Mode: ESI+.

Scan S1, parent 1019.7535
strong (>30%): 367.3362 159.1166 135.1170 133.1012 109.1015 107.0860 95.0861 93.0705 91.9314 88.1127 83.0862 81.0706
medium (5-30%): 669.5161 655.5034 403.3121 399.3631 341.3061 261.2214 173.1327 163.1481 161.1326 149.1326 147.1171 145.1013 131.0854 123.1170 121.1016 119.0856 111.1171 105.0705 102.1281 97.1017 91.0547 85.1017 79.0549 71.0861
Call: Fragments with one fitting formula: 173.1327 C13H17+, 163.1481 C12H19+, 161.1326 C12H17+, 149.1326 C11H17+, 147.1171 C11H15+, 145.1013 C11H13+, 135.1170 C10H15+, 133.1012 C10H13+, 131.0854 C10H11+, 123.1170 C9H15+, 121.1016 C9H13+, 119.0856 C9H11+, 111.1171 C8H15+, 109.1015 C8H13+, 107.0860 C8H11+, 105.0705 C8H9+, 102.1281 C6H16N+, 97.1017 C7H13+, 95.0861 C7H11+, 93.0705 C7H9+, 91.0547 C7H7+, 88.1127 C5H14N+, 85.1017 C6H13+, 83.0862 C6H11+, 81.0706 C6H9+, 79.0549 C6H7+, 71.0861 C5H11+. Often a marker: 91.0547 (benzyl or tropylium); isomers are possible. No confident formula. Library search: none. RT = 882 s

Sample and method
Mass spectrometer: Q-Exactive
Study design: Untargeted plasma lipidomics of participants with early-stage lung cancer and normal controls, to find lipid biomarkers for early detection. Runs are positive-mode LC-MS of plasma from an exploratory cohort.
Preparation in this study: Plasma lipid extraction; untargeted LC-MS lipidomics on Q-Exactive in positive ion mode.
Run type: pooled QC
Study: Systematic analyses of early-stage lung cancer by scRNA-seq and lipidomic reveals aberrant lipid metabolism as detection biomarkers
